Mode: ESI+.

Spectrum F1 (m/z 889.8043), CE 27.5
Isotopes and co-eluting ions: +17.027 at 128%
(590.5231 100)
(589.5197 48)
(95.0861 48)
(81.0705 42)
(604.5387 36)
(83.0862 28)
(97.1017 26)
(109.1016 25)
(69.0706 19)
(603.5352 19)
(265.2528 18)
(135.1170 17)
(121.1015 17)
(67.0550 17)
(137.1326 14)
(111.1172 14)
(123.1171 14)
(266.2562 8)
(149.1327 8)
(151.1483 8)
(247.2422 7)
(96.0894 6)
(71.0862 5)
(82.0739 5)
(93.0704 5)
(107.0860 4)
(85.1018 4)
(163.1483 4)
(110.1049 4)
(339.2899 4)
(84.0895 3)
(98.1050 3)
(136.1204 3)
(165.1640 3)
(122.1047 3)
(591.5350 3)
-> Ion formula C56H106NO6+; adduct and structure open. The selected precursor is its M+1 isotope peak. Observed at 1310 s.

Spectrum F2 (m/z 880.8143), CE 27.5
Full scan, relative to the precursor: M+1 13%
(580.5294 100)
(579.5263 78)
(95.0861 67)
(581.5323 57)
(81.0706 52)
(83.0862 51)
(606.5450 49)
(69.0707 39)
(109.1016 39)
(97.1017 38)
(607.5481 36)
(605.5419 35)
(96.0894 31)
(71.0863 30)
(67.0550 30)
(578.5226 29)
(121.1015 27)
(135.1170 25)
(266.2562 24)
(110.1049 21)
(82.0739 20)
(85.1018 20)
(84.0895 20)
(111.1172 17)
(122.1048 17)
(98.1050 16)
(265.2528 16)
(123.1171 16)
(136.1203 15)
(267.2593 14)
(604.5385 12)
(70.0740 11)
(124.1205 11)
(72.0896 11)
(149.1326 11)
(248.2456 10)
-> Low-mass fragments fit 149.1326 C11H17+, 111.1172 C8H15+, 109.1016 C8H13+, 97.1017 C7H13+, 95.0861 C7H11+, 85.1018 C6H13+, 83.0862 C6H11+, 81.0706 C6H9+, 71.0863 C5H11+, 69.0707 C5H9+, 67.0550 C5H7+. Observed at 1299 s.

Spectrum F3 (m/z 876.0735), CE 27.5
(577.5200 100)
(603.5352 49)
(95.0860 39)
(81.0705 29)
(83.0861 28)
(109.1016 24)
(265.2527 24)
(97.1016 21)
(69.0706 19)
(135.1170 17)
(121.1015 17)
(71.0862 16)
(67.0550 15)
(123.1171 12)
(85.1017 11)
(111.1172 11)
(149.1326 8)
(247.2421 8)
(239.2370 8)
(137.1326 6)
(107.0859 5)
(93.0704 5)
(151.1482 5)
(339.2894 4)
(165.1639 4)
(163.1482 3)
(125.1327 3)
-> Low-mass fragments fit 149.1326 C11H17+, 137.1326 C10H17+, 111.1172 C8H15+, 109.1016 C8H13+, 107.0859 C8H11+, 97.1016 C7H13+, 95.0860 C7H11+, 85.1017 C6H13+, 83.0861 C6H11+, 81.0705 C6H9+, 71.0862 C5H11+, 69.0706 C5H9+, 67.0550 C5H7+. The spectrum may be mixed. Observed at 1298 s.

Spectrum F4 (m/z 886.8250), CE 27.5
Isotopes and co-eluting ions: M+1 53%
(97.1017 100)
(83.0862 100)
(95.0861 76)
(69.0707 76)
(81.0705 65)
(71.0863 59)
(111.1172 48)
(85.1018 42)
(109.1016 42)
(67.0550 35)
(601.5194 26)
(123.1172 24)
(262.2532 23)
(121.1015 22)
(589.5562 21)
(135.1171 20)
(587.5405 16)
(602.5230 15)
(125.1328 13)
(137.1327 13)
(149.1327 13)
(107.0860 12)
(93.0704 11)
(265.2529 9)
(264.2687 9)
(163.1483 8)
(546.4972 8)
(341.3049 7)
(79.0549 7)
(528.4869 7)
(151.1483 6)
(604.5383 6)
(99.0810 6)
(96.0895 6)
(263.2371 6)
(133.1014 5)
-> Tentative composition C57H108NO5+. Observed at 1311 s.
Assigned peaks: 67.0550 C5H7+; 69.0707 C5H9+; 71.0863 C5H11+; 79.0549 C6H7+; 81.0705 C6H9+; 83.0862 C6H11+; 85.1018 C6H13+; 93.0704 C7H9+; 95.0861 C7H11+; 97.1017 C7H13+; 99.0810 C6H11O+; 107.0860 C8H11+; 109.1016 C8H13+; 111.1172 C8H15+; 125.1328 C9H17+; 133.1014 C10H13+; 137.1327 C10H17+; 149.1327 C11H17+; 151.1483 C11H19+; 163.1483 C12H19+; 262.2532 C18H32N+; 265.2529 C18H33O+; 587.5405 C39H71O3+; 589.5562 C39H73O3+

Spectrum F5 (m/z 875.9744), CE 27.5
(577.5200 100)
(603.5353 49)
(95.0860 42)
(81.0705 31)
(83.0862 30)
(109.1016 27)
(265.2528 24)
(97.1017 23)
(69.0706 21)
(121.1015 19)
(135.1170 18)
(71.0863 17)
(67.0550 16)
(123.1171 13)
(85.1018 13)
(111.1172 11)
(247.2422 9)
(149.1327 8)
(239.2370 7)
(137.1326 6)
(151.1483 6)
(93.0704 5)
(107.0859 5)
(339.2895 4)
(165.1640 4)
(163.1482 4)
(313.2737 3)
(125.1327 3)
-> Low-mass fragments fit 151.1483 C11H19+, 149.1327 C11H17+, 137.1326 C10H17+, 111.1172 C8H15+, 109.1016 C8H13+, 97.1017 C7H13+, 95.0860 C7H11+, 93.0704 C7H9+, 85.1018 C6H13+, 83.0862 C6H11+, 81.0705 C6H9+, 71.0863 C5H11+, 69.0706 C5H9+, 67.0550 C5H7+. The spectrum may be mixed. Observed at 1300 s.

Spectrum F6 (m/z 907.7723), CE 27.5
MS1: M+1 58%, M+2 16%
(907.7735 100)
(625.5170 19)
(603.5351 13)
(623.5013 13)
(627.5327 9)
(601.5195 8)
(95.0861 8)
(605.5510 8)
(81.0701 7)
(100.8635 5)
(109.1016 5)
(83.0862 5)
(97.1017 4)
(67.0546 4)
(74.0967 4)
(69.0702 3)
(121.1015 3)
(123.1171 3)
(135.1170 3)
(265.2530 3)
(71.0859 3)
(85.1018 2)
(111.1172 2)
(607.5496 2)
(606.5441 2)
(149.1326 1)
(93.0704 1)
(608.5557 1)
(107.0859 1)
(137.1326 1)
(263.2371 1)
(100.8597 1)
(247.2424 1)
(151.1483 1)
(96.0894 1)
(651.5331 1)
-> Tentative composition C57H104NaO6+. Observed at 1313 s.
Assigned peaks: 67.0546 C5H7+; 69.0702 C5H9+; 71.0859 C5H11+; 81.0701 C6H9+; 83.0862 C6H11+; 85.1018 C6H13+; 93.0704 C7H9+; 95.0861 C7H11+; 97.1017 C7H13+; 107.0859 C8H11+; 109.1016 C8H13+; 111.1172 C8H15+; 137.1326 C10H17+; 149.1326 C11H17+; 151.1483 C11H19+; 247.2424 C18H31+; 265.2530 C18H33O+; 601.5195 C37H70NaO4+; 603.5351 C37H72NaO4+; 607.5496 C42H71O2+; 651.5331 C41H72NaO4+; 907.7735 precursor

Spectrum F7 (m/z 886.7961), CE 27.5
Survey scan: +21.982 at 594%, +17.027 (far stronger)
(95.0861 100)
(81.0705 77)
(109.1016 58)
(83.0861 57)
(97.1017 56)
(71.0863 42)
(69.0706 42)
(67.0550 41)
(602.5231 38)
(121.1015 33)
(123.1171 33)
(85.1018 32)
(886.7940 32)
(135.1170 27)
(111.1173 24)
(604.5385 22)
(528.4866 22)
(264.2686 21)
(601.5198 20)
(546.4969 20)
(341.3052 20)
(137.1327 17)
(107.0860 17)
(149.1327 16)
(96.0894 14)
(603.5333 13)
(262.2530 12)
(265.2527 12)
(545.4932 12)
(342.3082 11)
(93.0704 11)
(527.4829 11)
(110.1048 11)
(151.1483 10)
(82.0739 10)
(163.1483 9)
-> Tentative composition C57H105O6+. Observed at 1304 s.

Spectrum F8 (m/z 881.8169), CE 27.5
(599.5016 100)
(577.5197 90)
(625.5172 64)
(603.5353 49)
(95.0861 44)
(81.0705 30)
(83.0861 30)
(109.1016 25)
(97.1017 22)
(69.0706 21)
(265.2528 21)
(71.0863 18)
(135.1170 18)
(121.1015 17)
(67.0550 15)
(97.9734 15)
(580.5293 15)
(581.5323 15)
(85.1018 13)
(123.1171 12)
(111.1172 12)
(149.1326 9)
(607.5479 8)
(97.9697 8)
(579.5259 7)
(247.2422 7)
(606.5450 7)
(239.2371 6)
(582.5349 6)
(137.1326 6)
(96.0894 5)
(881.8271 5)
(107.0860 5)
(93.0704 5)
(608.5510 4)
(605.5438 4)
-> Low-mass fragments fit 149.1326 C11H17+, 137.1326 C10H17+, 111.1172 C8H15+, 109.1016 C8H13+, 97.1017 C7H13+, 95.0861 C7H11+, 85.1018 C6H13+, 83.0861 C6H11+, 81.0705 C6H9+, 71.0863 C5H11+, 69.0706 C5H9+, 67.0550 C5H7+. The spectrum may be mixed. Observed at 1299 s.

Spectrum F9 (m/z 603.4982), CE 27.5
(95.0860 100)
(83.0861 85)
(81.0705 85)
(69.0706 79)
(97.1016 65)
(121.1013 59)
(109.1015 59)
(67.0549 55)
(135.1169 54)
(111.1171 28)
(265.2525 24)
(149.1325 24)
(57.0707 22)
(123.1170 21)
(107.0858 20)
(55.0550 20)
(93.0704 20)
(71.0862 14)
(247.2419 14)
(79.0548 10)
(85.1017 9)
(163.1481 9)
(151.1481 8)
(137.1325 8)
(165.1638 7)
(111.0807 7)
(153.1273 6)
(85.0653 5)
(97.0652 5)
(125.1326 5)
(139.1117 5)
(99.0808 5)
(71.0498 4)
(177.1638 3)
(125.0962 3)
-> Tentative composition C36H68NaO5+. The spectrum may be mixed. Observed at 1295 s.
Assigned peaks: 55.0550 C4H7+; 57.0707 C4H9+; 67.0549 C5H7+; 69.0706 C5H9+; 71.0498 C4H7O+; 71.0862 C5H11+; 79.0548 C6H7+; 81.0705 C6H9+; 83.0861 C6H11+; 85.0653 C5H9O+; 85.1017 C6H13+; 93.0704 C7H9+; 95.0860 C7H11+; 97.0652 C6H9O+; 97.1016 C7H13+; 99.0808 C6H11O+; 107.0858 C8H11+; 109.1015 C8H13+; 111.0807 C7H11O+; 111.1171 C8H15+; 125.1326 C9H17+; 137.1325 C10H17+; 139.1117 C9H15O+; 149.1325 C11H17+; 151.1481 C11H19+; 153.1273 C10H17O+; 163.1481 C12H19+; 165.1638 C12H21+

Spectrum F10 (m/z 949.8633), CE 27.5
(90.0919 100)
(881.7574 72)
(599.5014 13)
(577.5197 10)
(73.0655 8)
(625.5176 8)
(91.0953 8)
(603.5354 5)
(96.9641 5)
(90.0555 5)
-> Low-mass fragments fit 90.0919 C4H12NO+, 73.0655 C4H9O+. Observed at 1298 s.

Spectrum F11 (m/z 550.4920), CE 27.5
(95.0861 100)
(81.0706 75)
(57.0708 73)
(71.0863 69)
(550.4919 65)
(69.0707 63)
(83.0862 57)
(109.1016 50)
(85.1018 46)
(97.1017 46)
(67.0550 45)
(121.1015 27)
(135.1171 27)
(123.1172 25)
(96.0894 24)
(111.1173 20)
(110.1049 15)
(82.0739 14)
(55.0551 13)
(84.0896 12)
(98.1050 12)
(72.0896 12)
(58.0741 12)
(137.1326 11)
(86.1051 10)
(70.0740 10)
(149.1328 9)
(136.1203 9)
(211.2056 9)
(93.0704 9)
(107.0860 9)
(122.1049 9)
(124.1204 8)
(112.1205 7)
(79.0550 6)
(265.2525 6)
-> Tentative composition C35H65O4+. Observed at 1309 s.

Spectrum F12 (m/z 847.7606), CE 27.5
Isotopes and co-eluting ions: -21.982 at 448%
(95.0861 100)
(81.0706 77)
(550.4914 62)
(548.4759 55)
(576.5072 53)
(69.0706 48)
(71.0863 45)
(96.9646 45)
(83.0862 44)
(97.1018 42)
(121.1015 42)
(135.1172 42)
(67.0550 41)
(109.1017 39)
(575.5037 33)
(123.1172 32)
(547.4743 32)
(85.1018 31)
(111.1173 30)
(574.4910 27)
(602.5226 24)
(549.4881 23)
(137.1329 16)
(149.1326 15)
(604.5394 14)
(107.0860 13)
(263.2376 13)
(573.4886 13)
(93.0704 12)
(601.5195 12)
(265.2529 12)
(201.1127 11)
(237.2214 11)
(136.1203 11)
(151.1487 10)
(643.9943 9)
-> Tentative composition C53H100NO6+. Observed at 1309 s.

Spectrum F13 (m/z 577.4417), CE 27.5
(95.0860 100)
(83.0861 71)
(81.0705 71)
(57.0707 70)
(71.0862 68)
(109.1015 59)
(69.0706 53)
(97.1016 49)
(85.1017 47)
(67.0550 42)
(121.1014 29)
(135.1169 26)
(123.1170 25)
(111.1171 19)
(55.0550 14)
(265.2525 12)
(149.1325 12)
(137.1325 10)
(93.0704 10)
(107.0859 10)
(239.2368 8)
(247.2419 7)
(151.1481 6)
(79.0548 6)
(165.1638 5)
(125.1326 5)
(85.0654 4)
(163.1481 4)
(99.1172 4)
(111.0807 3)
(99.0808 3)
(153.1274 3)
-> Tentative composition C33H62NaO6+. The spectrum may be mixed. Observed at 1304 s.
Assigned peaks: 55.0550 C4H7+; 57.0707 C4H9+; 67.0550 C5H7+; 69.0706 C5H9+; 71.0862 C5H11+; 79.0548 C6H7+; 81.0705 C6H9+; 83.0861 C6H11+; 85.0654 C5H9O+; 85.1017 C6H13+; 93.0704 C7H9+; 95.0860 C7H11+; 97.1016 C7H13+; 107.0859 C8H11+; 109.1015 C8H13+; 111.1171 C8H15+; 125.1326 C9H17+; 137.1325 C10H17+; 149.1325 C11H17+; 151.1481 C11H19+; 163.1481 C12H19+; 165.1638 C12H21+

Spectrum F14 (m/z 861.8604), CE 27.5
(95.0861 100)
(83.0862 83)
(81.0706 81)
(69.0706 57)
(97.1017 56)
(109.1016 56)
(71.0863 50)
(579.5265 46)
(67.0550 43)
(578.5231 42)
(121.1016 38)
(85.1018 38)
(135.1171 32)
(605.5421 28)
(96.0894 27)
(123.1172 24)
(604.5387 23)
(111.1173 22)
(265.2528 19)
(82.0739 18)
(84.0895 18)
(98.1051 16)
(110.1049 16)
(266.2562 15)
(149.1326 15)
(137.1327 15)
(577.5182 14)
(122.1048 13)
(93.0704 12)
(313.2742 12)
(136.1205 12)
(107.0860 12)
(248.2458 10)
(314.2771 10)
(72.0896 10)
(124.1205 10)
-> Low-mass fragments fit 149.1326 C11H17+, 137.1327 C10H17+, 111.1173 C8H15+, 109.1016 C8H13+, 107.0860 C8H11+, 97.1017 C7H13+, 95.0861 C7H11+, 93.0704 C7H9+, 85.1018 C6H13+, 83.0862 C6H11+, 81.0706 C6H9+, 71.0863 C5H11+, 69.0706 C5H9+, 67.0550 C5H7+. The spectrum may be mixed. Observed at 1298 s.

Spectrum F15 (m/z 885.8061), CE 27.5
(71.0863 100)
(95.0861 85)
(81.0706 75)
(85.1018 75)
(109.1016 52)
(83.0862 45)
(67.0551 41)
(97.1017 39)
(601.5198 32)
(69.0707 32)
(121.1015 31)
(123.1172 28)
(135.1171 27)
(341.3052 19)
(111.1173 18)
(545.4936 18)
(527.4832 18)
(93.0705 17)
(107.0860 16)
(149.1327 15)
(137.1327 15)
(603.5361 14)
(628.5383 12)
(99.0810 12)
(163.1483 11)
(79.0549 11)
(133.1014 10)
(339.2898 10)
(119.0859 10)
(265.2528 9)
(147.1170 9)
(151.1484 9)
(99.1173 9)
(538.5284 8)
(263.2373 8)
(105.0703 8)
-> Low-mass fragments fit 163.1483 C12H19+, 151.1484 C11H19+, 149.1327 C11H17+, 147.1170 C11H15+, 137.1327 C10H17+, 133.1014 C10H13+, 119.0859 C9H11+, 111.1173 C8H15+, 109.1016 C8H13+, 107.0860 C8H11+, 105.0703 C8H9+, 99.1173 C7H15+, 99.0810 C6H11O+, 97.1017 C7H13+, 95.0861 C7H11+, 93.0705 C7H9+, 85.1018 C6H13+, 83.0862 C6H11+, 81.0706 C6H9+, 79.0549 C6H7+, 71.0863 C5H11+, 69.0707 C5H9+, 67.0551 C5H7+. Observed at 1311 s.

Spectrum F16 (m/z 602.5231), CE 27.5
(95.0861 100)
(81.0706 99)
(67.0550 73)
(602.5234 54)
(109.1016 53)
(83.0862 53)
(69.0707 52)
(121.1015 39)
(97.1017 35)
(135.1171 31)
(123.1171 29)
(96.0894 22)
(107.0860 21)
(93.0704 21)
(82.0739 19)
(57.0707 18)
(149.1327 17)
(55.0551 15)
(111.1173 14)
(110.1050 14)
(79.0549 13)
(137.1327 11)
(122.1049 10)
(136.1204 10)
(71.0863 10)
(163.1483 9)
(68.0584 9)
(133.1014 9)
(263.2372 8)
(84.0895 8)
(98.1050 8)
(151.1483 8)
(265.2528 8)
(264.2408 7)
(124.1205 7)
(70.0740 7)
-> Low-mass fragments fit 163.1483 C12H19+, 151.1483 C11H19+, 149.1327 C11H17+, 137.1327 C10H17+, 133.1014 C10H13+, 111.1173 C8H15+, 109.1016 C8H13+, 107.0860 C8H11+, 97.1017 C7H13+, 95.0861 C7H11+, 93.0704 C7H9+, 83.0862 C6H11+, 81.0706 C6H9+, 79.0549 C6H7+, 71.0863 C5H11+, 69.0707 C5H9+, 67.0550 C5H7+. Observed at 1303 s.

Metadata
Sample origin: Homo sapiens
Acquired on: Thermo Q Exactive Orbitrap
Study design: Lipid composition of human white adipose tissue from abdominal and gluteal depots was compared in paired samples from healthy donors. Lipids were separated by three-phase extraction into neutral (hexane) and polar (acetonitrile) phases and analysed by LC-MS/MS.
Material: adipose tissue
Clinical group: healthy
Extract: hexane phase (neutral lipids)
Run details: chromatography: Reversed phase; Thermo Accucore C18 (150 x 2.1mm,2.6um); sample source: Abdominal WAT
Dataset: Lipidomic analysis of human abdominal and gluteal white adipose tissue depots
